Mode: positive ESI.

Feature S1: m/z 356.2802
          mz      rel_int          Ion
     57.0704           45      C4H9+
     81.0702            2
     89.0599           29
     90.9768           15
     93.0700            4
    109.1013            2
    121.0650           61     C8H9O+
    122.0683            5
    133.0862           17
    139.0755            6   C8H11O2+
    147.0806            3
    163.0756            3
    165.0913           38  C10H13O2+
    166.0945            5
    183.1013            2
    209.1175            4
    220.9348           11
    227.1281          100  C12H19O4+
    228.1316           12
    288.9219            4
    317.2099            6
    320.2566            8
Call: [M+NH4]+ of C20H34O4, probably CC(C)(C)CC(C)(C)c1ccc(OCCOCCOCCO)cc1. Confidence 0.71. tR 324 s.
Ranked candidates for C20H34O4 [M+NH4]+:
- CC(C)(C)CC(C)(C)c1ccc(OCCOCCOCCO)cc1, p=0.71
- other, p=0.29

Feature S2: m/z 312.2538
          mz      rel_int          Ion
     57.0704           76      C4H9+
     60.0449           13
     69.0703           12      C5H9+
     83.0655            9
     89.0598           44
     90.9767           22
     91.0545            8      C7H7+
     95.0494            9     C6H7O+
     95.0855           12     C7H11+
    121.0649           55     C8H9O+
    121.1013            9     C9H13+
    135.0441           49    C8H7O2+
    161.0963           19   C11H13O+
    165.0914           14  C10H13O2+
    174.9001            9
    183.1018          100  C10H15O3+
    184.1053           12
    202.8948           10
    220.9059           10
    248.9005           18
    266.9120           10
    279.2319            9
Call: [M+NH4]+ of C18H30O3; best candidate, uncertain: NP-40, CC(C)(C)CC(C)(C)c1ccc(OCCOCCO)cc1. Confidence 0.66. tR 324 s.
Ranked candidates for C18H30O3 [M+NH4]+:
- NP-40, CC(C)(C)CC(C)(C)c1ccc(OCCOCCO)cc1, p=0.66
- 2-[2-[2-(2,4,4-trimethylpentan-2-yl)phenoxy]ethoxy]ethanol, CC(C)(C)CC(C)(C)c1ccccc1OCCOCCO, p=0.03
- other, p=0.31

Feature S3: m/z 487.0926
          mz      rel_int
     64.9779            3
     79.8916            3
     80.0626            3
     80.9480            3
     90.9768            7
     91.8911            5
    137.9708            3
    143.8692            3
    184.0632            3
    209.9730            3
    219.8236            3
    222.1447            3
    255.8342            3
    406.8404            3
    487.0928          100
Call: Reads as inorganic or metal-containing ion. Confidence 0.65. tR 328 s.

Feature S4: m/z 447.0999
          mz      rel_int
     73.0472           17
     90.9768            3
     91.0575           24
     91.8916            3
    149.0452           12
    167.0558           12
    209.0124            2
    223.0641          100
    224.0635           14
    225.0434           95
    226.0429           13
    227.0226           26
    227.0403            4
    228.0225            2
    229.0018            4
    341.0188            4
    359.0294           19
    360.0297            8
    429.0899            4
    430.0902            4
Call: Reads as siloxane background ion. Confidence 0.95. tR 329 s.

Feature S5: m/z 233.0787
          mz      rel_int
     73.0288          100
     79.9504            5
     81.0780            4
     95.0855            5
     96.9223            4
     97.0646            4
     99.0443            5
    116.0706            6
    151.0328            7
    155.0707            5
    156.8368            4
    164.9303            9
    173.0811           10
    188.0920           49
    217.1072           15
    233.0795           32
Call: Small ions: 155.0707 C8H11O3+, 116.0706 C5H10NO2+, 73.0288 C3H5O2+. Formula: undetermined. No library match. tR 331 s.

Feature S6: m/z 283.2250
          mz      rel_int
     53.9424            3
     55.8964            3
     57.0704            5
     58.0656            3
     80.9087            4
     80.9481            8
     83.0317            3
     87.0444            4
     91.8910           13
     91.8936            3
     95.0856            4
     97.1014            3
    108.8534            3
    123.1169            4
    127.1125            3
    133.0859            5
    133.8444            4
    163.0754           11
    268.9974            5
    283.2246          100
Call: Composition C15H32NaO3+; not identified further. Another ion of the same compound would help confirm this. tR 337 s.

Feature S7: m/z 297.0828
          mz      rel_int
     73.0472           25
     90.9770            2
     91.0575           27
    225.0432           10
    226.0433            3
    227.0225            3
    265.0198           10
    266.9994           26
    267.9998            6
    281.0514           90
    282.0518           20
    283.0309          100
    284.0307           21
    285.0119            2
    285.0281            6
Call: Likely iron adduct ion: FeC10H25O4S+. Confidence 0.68. tR 338 s.

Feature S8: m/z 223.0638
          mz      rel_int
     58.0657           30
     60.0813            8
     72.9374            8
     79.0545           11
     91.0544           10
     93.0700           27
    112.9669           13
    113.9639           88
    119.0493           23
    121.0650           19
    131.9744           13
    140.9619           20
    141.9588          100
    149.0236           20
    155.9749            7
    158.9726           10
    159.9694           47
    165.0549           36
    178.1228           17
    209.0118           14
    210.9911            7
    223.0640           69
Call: Small ions: 121.0650 C8H9O+, 93.0700 C7H9+, 91.0544 C7H7+, 79.0545 C6H7+, 58.0657 C3H8N+. Formula: undetermined. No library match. tR 338 s.

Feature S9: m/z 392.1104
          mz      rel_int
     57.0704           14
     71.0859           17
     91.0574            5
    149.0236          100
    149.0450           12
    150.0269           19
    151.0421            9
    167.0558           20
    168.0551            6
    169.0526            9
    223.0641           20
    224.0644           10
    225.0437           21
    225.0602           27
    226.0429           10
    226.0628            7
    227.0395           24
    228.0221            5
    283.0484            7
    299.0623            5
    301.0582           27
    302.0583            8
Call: Small ions: 149.0450 C5H9O5+, 71.0859 C5H11+, 57.0704 C4H9+. Formula: undetermined. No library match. tR 339 s.

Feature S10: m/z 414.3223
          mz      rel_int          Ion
     57.0704           24      C4H9+
     64.9779           29
     71.0860           44     C5H11+
     85.1013           29     C6H13+
     89.0598           70
     90.9767           37
     91.8903            8
     91.8927            9
    119.0857           50     C9H11+
    121.0650           54     C8H9O+
    133.0859           28
    141.9088            8
    158.9643           12
    165.0910           37  C10H13O2+
    183.1012           10  C10H15O3+
    190.9583            8
    209.1171           12  C12H17O3+
    212.9235            8
    223.8855            9
    271.1542          100  C14H23O5+
    272.1577           13
    397.2954           10  C23H41O5+
Call: Tentatively nonoxynol 4, CCCCCCCCCc1ccc(OCCOCCOCCOCCO)cc1 or a related isomer (C23H40O5, [M+NH4]+). Confidence 0.50. tR 345 s.
Ranked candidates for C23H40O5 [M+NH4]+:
- CCCCCCC(C)(C)c1ccc(OCCOCCOCCOCCO)cc1, p=0.30
- nonoxynol 4, CCCCCCCCCc1ccc(OCCOCCOCCOCCO)cc1, p=0.19
- other, p=0.51

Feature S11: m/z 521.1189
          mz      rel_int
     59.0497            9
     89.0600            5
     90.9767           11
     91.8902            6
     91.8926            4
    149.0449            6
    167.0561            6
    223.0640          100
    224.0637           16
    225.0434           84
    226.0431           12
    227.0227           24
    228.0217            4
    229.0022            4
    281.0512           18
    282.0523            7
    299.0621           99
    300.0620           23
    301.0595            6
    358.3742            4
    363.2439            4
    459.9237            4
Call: Small ions: 149.0449 C5H9O5+, 59.0497 C3H7O+. Formula: undetermined. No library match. tR 355 s.

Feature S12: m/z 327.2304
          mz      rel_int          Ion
     57.0704            2      C4H9+
     60.0449            3
     69.0703            4      C5H9+
     71.0859            4     C5H11+
     81.0699            4      C6H9+
     83.0857            6     C6H11+
     89.0598            2
     91.8900            4
     91.8928            3
     95.0856            5     C7H11+
     97.1013            8     C7H13+
     98.9842            4   C2H4KO2+
    109.1014            3     C8H13+
    111.1169            3     C8H15+
    114.0914            3
    135.1171            3    C10H15+
    149.1324            2    C11H17+
    197.9387            2
    247.2423            5
    248.8241            2
    282.2794           15
    327.2299          100 C17H36KO3+ precursor
Call: C17H36KO3+; most likely C17H36O3 as [M+K]+. No structure assigned. Another ion of the same compound would help confirm this. Confidence 0.74. tR 356 s.

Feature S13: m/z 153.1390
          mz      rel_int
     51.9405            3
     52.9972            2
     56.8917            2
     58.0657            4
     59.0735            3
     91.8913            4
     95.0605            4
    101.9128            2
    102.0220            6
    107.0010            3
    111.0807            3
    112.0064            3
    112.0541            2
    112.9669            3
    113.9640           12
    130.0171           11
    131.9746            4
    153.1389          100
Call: Ion formula probably C9H17N2+. Another ion of the same compound would help confirm this. tR 357 s.

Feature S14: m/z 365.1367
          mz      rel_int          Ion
     52.9523            3
     57.0704           10      C4H9+
     69.0704            5      C5H9+
     71.0859           10     C5H11+
     80.9481            8
     82.9451            6
     85.1014            9     C6H13+
     89.0599           43
     90.9767           16
     91.8913            9
    103.0390            5    C4H7O3+
    112.0424            3
    126.8654            4
    133.0863            8
    151.0967           54   C6H15O4+
    152.1001            5
    184.8891            5
    198.8296            4
    223.9835            4
    251.9643            4
    257.2144            4
    365.1366          100 C20H22NaO5+ precursor
Call: [M+Na]+ of C20H22O5; best candidate, uncertain: Di(propylene glycol) dibenzoate, CC(COCC(C)OC(=O)c1ccccc1)OC(=O)c1ccccc1. Another ion of the same compound would help confirm this. Confidence 0.58. tR 372 s.

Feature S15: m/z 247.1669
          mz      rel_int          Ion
     91.8923            3
    124.0872          100   C6H10N3+
    125.0904            6
    148.0872            3
    165.1137            4
    209.0115            2
    225.0432           51
    226.0432            4
    227.0226           13
    247.1673            3 C12H19N6+ precursor
Call: Ion formula probably C12H19N6+. The call may need more than this one scan. Confidence 0.67. tR 374 s.

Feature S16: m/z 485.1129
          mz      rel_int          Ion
     53.9012            4
     73.0471            3
     91.0575            2    C4H11S+
    151.0418            3
    167.0557            4
    169.0524            3  C11H7NO+•
    223.0639            7 C12H9FN2Na+
    224.0647            4
    225.0431            3
    225.0604           16
    226.0620            4
    227.0398            5
    227.0581            5 C14H8N2Na+
    283.0491            2
    299.0805            4
    300.0620            3
    301.0589            9
    302.0597            7
    303.0556           10
    304.0568            2
    359.0650            2
    485.1132          100 C23H21F3N2NaO3S+ precursor
Call: Ion formula probably C23H21F3N2NaO3S+. Another ion of the same compound would help confirm this. Confidence 0.72. tR 376 s.

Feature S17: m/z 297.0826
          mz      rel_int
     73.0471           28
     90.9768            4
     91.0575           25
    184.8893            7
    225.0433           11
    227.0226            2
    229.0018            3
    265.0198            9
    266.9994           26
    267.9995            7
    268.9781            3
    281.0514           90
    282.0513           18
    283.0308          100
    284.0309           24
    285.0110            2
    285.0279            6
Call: Likely iron adduct ion: FeC10H25O4S+. Confidence 0.68. tR 377 s.

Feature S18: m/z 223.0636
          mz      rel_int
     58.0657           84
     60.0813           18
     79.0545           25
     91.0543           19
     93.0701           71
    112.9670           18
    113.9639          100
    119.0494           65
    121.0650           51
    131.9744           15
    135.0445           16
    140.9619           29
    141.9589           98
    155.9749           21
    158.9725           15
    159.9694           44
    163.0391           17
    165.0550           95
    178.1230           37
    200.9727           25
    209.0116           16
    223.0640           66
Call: Small ions: 121.0650 C8H9O+, 93.0701 C7H9+, 91.0543 C7H7+, 79.0545 C6H7+, 58.0657 C3H8N+. Commonly read as 91.0543 (benzyl or tropylium), though other structures fit. Formula: undetermined. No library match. tR 377 s.

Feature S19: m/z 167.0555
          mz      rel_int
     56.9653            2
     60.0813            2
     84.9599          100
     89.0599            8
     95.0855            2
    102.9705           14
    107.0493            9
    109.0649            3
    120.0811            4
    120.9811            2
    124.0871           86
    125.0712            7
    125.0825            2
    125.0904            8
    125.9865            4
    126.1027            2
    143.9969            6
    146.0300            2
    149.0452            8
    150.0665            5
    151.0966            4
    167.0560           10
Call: Small ions: 89.0599 C4H9O2+. Formula: undetermined. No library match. tR 378 s.

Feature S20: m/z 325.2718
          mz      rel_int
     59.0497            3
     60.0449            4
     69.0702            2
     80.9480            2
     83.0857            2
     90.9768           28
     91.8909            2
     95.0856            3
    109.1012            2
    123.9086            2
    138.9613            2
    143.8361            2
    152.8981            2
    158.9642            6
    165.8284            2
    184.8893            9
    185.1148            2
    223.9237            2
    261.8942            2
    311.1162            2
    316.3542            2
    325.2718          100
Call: Ion formula probably C18H38NaO3+. Another ion of the same compound would help confirm this. tR 391 s.

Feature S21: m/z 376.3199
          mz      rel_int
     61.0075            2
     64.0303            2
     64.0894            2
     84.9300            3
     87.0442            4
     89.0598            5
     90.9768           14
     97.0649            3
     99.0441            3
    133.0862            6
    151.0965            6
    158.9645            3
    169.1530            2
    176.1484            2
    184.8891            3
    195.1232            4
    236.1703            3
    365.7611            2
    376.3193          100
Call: Small ions: 133.0862 C6H13O3+, 99.0441 C5H7O2+, 97.0649 C6H9O+, 89.0598 C4H9O2+, 87.0442 C4H7O2+. Commonly read as 133.0862 (polyethylene glycol unit), 89.0598 (polyethylene glycol unit), though other structures fit. Formula: undetermined. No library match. tR 391 s.

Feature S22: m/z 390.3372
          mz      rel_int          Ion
     57.0704           13      C4H9+
     71.0859           19     C5H11+
     81.0701           16      C6H9+
     85.0649           17     C5H9O+
     91.8901            6
     93.0701           21      C7H9+
     95.0857           25     C7H11+
    105.0701           16      C8H9+
    107.0858           13     C8H11+
    109.1015           14     C8H13+
    119.0857           10     C9H11+
    121.1015           19     C9H13+
    133.1015           13    C10H13+
    135.1169            8    C10H15+
    147.1171           10    C11H15+
    149.0236          100
    149.1328           10    C11H17+
    161.1328           16    C12H17+
    163.1482           16    C12H19+
    167.0342            9
    185.8893            7
    189.1641            6    C14H21+
Call: C25H44NO2+; most likely C25H40O2 as [M+NH4]+. No structure assigned. Confidence 0.75. tR 401 s.

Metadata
Acquired on: Q Exactive
This injection: run type: blank; method: C18 positive mode DDA Q Exactive
Dataset: Maternal Infant Mouse Antibiotics
